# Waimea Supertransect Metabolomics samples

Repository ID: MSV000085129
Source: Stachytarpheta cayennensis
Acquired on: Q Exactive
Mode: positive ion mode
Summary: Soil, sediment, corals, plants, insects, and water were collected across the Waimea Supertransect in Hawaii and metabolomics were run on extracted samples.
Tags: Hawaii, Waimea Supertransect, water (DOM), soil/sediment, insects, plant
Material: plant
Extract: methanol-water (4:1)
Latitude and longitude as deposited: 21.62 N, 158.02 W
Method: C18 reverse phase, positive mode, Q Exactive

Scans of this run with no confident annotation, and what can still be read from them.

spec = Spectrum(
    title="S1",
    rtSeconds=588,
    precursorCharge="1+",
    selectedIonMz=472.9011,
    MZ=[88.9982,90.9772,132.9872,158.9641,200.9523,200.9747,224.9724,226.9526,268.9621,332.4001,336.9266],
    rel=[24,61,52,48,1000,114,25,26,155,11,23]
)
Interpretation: Likely inorganic or metal-containing ion. (p = 0.80)

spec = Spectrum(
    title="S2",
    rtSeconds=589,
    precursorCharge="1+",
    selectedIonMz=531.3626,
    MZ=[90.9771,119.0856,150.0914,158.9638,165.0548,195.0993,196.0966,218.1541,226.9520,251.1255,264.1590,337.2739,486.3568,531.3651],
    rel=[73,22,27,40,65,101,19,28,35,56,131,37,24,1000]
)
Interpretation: Fragments with one fitting formula: 150.0914 C9H12NO+, 119.0856 C9H11+. No confident formula. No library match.

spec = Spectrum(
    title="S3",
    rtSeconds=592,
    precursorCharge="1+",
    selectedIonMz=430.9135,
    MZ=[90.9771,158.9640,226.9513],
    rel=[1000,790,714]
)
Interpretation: Likely salt cluster ion: C6H6O12Na7+. (p = 0.84)

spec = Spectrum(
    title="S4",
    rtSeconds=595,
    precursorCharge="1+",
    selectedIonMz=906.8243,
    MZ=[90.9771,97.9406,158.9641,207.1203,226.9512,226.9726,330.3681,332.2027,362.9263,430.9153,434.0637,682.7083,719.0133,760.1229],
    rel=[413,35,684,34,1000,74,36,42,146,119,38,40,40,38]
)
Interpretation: Likely salt cluster ion: C13H13O26Na14+. A better scan would help confirm this. (p = 0.88)

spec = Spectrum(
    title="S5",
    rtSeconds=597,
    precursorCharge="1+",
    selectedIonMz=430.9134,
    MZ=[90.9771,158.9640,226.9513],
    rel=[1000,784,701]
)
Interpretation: Likely salt cluster ion: C6H6O12Na7+. (p = 0.84)

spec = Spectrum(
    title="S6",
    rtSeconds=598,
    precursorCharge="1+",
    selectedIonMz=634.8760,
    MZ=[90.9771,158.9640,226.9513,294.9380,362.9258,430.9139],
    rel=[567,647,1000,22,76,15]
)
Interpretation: Likely inorganic or metal-containing ion. (p = 0.80)

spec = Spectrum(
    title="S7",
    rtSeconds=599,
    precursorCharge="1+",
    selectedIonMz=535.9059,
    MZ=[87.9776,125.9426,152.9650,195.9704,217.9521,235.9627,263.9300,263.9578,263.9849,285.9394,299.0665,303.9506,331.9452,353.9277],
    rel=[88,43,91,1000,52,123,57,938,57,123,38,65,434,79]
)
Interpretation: Likely inorganic or metal-containing ion. (p = 0.80)

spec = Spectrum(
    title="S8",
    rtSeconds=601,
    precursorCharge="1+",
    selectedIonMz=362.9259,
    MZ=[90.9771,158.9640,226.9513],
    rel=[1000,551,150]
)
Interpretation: Likely salt cluster ion: C5H5O10Na6+. (p = 0.94)
